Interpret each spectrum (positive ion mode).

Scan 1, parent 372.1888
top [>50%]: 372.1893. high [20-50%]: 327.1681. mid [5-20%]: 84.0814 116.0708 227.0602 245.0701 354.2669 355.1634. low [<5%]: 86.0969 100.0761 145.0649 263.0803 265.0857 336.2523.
Best ion formula, uncertain: C18H27N3NaO4+. This ion alone may not settle the call. RT = 4.6 min.
Peak formulas, by exact mass: 84.0814 C5H10N+; 86.0969 C5H12N+; 100.0761 C5H10NO+; 116.0708 C5H10NO2+; 145.0649 C10H9O+; 327.1681 C17H24N2NaO3+; 355.1634 C18H24N2NaO4+; 372.1893 C18H27N3NaO4+ precursor

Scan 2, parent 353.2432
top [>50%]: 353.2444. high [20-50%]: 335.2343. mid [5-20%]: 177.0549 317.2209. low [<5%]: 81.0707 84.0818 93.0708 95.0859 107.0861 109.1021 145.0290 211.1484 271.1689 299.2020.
Mass differences fit H2O to 335.2343. By mass alone: 109.1021 C8H13+, 107.0861 C8H11+, 95.0859 C7H11+, 93.0708 C7H9+, 84.0818 C5H10N+, 81.0707 C6H9+. RT = 5.1 min

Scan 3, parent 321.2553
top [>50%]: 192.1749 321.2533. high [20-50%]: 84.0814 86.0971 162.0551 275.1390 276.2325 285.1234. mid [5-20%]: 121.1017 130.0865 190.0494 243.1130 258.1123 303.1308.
By mass alone: 121.1017 C9H13+, 86.0971 C5H12N+, 84.0814 C5H10N+. RT = 4.6 min

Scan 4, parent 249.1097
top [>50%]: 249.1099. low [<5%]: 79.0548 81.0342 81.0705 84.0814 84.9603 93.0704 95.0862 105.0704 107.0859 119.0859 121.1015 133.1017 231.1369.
By mass alone: 133.1017 C10H13+, 121.1015 C9H13+, 119.0859 C9H11+, 107.0859 C8H11+, 105.0704 C8H9+, 95.0862 C7H11+, 93.0704 C7H9+, 84.0814 C5H10N+, 81.0705 C6H9+, 81.0342 C5H5O+, 79.0548 C6H7+. RT = 4.7 min

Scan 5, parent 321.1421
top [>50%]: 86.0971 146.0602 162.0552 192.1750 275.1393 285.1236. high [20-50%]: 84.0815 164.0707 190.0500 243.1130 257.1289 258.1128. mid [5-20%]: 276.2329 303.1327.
Mass differences fit H2O to 303.1327. By mass alone: 86.0971 C5H12N+, 84.0815 C5H10N+. RT = 4.5 min

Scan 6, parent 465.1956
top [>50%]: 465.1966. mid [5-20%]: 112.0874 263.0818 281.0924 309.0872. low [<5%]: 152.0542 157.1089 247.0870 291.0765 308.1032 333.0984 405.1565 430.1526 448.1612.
No confident match or formula. RT = 5.1 min

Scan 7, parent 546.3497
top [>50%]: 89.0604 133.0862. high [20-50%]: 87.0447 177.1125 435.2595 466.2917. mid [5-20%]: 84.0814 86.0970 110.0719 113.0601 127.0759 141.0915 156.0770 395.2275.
By mass alone: 156.0770 C6H10N3O2+, 141.0915 C8H13O2+, 127.0759 C7H11O2+, 113.0601 C6H9O2+, 89.0604 C4H9O2+, 87.0447 C4H7O2+, 86.0970 C5H12N+, 84.0814 C5H10N+. RT = 4.9 min

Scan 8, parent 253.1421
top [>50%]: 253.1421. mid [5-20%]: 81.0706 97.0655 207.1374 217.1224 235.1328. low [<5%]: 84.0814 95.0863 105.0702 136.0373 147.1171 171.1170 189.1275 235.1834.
Mass differences fit H2O to 235.1328, 2 H2O to 217.1224, CH2O2 to 207.1374, CH2O2 + H2O to 189.1275. By mass alone: 147.1171 C11H15+, 105.0702 C8H9+, 97.0655 C6H9O+, 95.0863 C7H11+, 84.0814 C5H10N+, 81.0706 C6H9+. RT = 4.7 min

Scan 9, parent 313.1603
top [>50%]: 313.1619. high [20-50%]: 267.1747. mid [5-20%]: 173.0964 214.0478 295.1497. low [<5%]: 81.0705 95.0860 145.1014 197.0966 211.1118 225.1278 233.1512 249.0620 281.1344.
Mass differences fit H2O to 295.1497, CH4O to 281.1344. By mass alone: 145.1014 C11H13+, 95.0860 C7H11+, 81.0705 C6H9+. RT = 4.6 min

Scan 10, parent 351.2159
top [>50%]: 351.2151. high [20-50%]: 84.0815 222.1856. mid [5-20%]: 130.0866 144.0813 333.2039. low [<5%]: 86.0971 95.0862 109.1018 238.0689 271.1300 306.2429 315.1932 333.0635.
By mass alone: 144.0813 C10H10N+, 130.0866 C6H12NO2+, 109.1018 C8H13+, 95.0862 C7H11+, 86.0971 C5H12N+, 84.0815 C5H10N+. RT = 5.2 min

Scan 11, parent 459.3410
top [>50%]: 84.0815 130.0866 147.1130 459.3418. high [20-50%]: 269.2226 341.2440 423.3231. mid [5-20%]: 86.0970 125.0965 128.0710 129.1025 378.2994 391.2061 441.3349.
Likely formula C24H46N2O6 ([M+H]+, ion C24H47N2O6+). RT = 5.1 min.
Peak formulas, by exact mass: 84.0815 C5H10N+; 86.0970 C5H12N+; 125.0965 C8H13O+; 128.0710 C6H10NO2+; 129.1025 C6H13N2O+; 130.0866 C6H12NO2+; 147.1130 C6H15N2O2+; 269.2226 C15H29N2O2+; 341.2440 C18H33N2O4+; 378.2994 C23H40NO3+; 423.3231 C24H43N2O4+; 441.3349 C24H45N2O5+; 459.3418 C24H47N2O6+ precursor

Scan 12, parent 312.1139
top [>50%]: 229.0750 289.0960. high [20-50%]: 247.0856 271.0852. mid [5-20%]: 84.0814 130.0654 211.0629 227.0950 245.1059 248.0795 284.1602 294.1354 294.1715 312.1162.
By mass alone: 130.0654 C9H8N+, 84.0814 C5H10N+. RT = 4.5 min

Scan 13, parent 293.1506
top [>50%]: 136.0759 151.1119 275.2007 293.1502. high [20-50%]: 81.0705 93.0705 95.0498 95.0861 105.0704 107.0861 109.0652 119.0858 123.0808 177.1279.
By mass alone: 123.0808 C8H11O+, 119.0858 C9H11+, 109.0652 C7H9O+, 107.0861 C8H11+, 105.0704 C8H9+, 95.0861 C7H11+, 95.0498 C6H7O+, 93.0705 C7H9+, 81.0705 C6H9+. RT = 5.0 min

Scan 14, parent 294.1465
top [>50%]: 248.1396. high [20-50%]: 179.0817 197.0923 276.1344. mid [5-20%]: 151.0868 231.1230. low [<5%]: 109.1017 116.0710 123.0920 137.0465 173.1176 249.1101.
Ranked ion formulas (unconfirmed): C14H20N3O4+, score 0.63. The first would be C14H19N3O4 as [M+H]+. Under C14H20N3O4+: fragment formulas: 276.1344 C14H18N3O3+, 248.1396 C13H18N3O2+, 197.0923 C9H13N2O3+, 179.0817 C9H11N2O2+, 151.0868 C8H11N2O+, 123.0920 C7H11N2+, 109.1017 C8H13+. RT = 4.5 min

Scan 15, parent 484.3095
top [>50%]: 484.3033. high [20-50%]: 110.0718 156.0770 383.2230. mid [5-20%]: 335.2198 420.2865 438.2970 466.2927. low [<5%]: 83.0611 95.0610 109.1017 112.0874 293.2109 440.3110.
By mass alone: 156.0770 C6H10N3O2+, 109.1017 C8H13+, 95.0610 C5H7N2+, 83.0611 C4H7N2+. RT = 5.0 min

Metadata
Organism or sample type: Mus musculus
Instrument: Q Exactive
Study design: Non-targeted metabolomics of mouse fecal and plasma samples from a prebiotic (inulin) feeding study.
Preparation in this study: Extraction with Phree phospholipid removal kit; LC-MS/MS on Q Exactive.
Sample metadata: material: feces; treatment: inulin prebiotic; extract: Phree phospholipid removal kit
Project: Plasma and Fecal Samples
Tags: metabolomics, plasma
